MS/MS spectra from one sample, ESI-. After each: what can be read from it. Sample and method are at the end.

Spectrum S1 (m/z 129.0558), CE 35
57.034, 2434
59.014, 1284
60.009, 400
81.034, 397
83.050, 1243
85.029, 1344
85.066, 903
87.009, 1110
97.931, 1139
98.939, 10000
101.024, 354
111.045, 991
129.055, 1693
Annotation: Ion formula C6H9O3-; adduct and structure open. Some main peaks are unassigned, so the spectrum may be mixed. Retention time: 1.1 min.

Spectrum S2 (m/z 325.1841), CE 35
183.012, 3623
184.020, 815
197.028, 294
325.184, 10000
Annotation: Tentatively 4-dodecan-6-ylbenzenesulfonic acid, CCCCCCC(CCCCC)c1ccc(S(=O)(=O)O)cc1 or a related isomer (C18H30O3S, [M-H]-). Confidence 0.52. Retention time: 1.0 min.
Peak assignments: 325.184 = C18H29O3S- precursor | 197.028 = C9H9O3S- (loss of C9H20) | 184.020 = C8H8O3S-• | 183.012 = C8H7O3S- (loss of C10H22)
Candidates for C18H30O3S [M-H]-, with the chance of each: 4-dodecan-3-ylbenzenesulfonic acid, CCCCCCCCCC(CC)c1ccc(S(=O)(=O)O)cc1, p=30% | 4-dodecan-2-ylbenzenesulfonic acid, CCCCCCCCCCC(C)c1ccc(S(=O)(=O)O)cc1, p=9% | 4-dodecan-6-ylbenzenesulfonic acid, CCCCCCC(CCCCC)c1ccc(S(=O)(=O)O)cc1, p=3% | 4-(4,6,8-trimethylnonan-3-yl)benzenesulfonic acid, CCC(c1ccc(S(=O)(=O)O)cc1)C(C)CC(C)CC(C)C, p=3% | not listed, p=55%

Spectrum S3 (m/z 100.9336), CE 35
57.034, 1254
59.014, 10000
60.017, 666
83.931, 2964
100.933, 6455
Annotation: No annotation. Retention time: 1.0 min.

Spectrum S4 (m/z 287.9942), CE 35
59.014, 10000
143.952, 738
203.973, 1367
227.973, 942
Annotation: Tentative formulas, best first: C8H8N3O5P2- 0.60. The first would be C8H9N3O5P2 as [M-H]-. Under C8H8N3O5P2-: peaks explained: 227.973 C6H4N3O3P2-, 203.973 C4H4N3O3P2-, 59.014 C2H3O2-. Retention time: 1.0 min.

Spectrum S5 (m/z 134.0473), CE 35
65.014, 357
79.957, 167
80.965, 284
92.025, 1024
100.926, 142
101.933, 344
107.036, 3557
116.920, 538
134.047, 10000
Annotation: Likely Adenine, Nc1nc[nH]c2ncnc1-2 or a close isomer (C5H5N5, [M-H]-). Confidence 0.73. Retention time: 1.0 min.
Peak assignments: 134.047 = C5H4N5- precursor | 107.036 = C4H3N4- (loss of HCN) | 92.025 = C4H2N3- (loss of CH2N2) | 65.014 = C3HN2- (loss of C2H3N3)
Candidates for C5H5N5 [M-H]-, with the chance of each: Adenine, Nc1nc[nH]c2ncnc1-2, p=45% | not listed, p=55%

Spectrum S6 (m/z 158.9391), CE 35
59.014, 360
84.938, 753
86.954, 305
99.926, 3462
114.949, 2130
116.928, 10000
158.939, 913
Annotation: Likely inorganic or metal-containing ion. Confidence 0.80. Retention time: 1.1 min.

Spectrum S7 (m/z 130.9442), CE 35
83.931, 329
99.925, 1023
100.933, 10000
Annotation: Likely inorganic or metal-containing ion. Confidence 0.80. Retention time: 1.0 min.

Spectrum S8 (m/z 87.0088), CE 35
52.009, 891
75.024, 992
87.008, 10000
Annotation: Ion formula C3H3O3-; adduct and structure open. This scan alone may not settle the call. Retention time: 1.1 min.

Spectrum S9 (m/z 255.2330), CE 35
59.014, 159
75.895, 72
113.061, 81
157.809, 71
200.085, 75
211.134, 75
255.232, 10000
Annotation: Best ion formula, uncertain: C16H31O2-. Retention time: 1.0 min.

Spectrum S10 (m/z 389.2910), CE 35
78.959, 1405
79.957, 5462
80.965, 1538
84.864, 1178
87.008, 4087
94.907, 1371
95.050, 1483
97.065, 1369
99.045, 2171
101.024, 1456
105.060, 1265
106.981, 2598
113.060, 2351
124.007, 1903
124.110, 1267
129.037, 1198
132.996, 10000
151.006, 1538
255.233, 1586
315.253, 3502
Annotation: Best ion formula, uncertain: C21H41O6-. This scan alone may not settle the call. Retention time: 1.0 min.

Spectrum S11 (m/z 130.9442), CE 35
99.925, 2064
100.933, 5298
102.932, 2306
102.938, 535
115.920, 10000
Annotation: Likely inorganic or metal-containing ion. Confidence 0.80. Retention time: 1.1 min.

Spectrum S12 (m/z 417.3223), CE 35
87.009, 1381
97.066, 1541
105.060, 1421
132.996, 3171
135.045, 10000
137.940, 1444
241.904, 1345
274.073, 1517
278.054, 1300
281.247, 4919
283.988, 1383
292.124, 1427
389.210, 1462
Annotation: Best ion formula, uncertain: C23H45O6-. This scan alone may not settle the call. Confidence 0.72. Retention time: 1.0 min.
Peak assignments: 281.247 = C18H33O2- (loss of C5H12O4) | 135.045 = C8H7O2- | 97.066 = C6H9O- | 87.009 = C3H3O3-

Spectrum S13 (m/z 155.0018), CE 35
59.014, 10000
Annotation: Best ion formula, uncertain: C3H7O5S-. The call may need more than this one scan. Confidence 0.84. Retention time: 1.0 min.
Peak assignments: 59.014 = C2H3O2- (loss of CH4O3S)
Candidates for C3H8O5S [M-H]-, with the chance of each: LLQ, O=S(=O)(O)CC(O)CO, p=45% | 2,2-dihydroxypropane-1-sulfonic acid, CC(O)(O)CS(=O)(=O)O, p=3% | not listed, p=52%

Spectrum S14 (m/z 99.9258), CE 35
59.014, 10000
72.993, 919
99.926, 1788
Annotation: Not annotated. Retention time: 1.0 min.

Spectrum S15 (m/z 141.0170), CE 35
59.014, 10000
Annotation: Ion C4H6NaO4-, likely [M+Na-2H]- of C4H8O4; structure open. This ion alone may not settle the call. Confidence 0.83. Retention time: 1.0 min.
Peak assignments: 59.014 = C2H3O2- (loss of C2H3NaO2)

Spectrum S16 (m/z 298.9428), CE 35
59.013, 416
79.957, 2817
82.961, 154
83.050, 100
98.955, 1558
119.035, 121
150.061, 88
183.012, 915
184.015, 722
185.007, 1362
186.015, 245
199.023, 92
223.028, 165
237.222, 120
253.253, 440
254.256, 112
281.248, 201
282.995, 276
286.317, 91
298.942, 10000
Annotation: Likely inorganic or metal-containing ion. This scan alone may not settle the call. Confidence 0.78. Retention time: 1.0 min.

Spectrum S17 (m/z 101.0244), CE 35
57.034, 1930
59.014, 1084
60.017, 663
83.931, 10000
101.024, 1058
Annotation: Best ion formula, uncertain: C4H5O3-. The spectrum may be mixed. Retention time: 1.1 min.

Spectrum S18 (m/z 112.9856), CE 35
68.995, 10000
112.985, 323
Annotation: Likely Trifluoroacetic acid, O=C(O)C(F)(F)F (C2HF3O2, [M-H]-). This scan alone may not settle the call. Confidence 0.77. Retention time: 1.1 min.
Peak assignments: 112.985 = C2F3O2- precursor | 68.995 = CF3- (loss of CO2)
Candidates for C2HF3O2 [M-H]-, with the chance of each: Trifluoroacetic acid, O=C(O)C(F)(F)F, p=77% | not listed, p=23%

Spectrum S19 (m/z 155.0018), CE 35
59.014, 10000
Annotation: Best ion formula, uncertain: C3H7O5S-. The call may need more than this one scan. Confidence 0.84. Retention time: 1.1 min.
Peak assignments: 59.014 = C2H3O2- (loss of CH4O3S)
Candidates for C3H8O5S [M-H]-, with the chance of each: LLQ, O=S(=O)(O)CC(O)CO, p=45% | 2,2-dihydroxypropane-1-sulfonic acid, CC(O)(O)CS(=O)(=O)O, p=3% | not listed, p=52%

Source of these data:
Organism: Homo sapiens
MS platform: Thermo Orbitrap Fusion Lumos Tribrid
Method: HILIC negative mode
Clinical group: leukemia
Material: pre-infusion CD19 CAR-T cells
Sample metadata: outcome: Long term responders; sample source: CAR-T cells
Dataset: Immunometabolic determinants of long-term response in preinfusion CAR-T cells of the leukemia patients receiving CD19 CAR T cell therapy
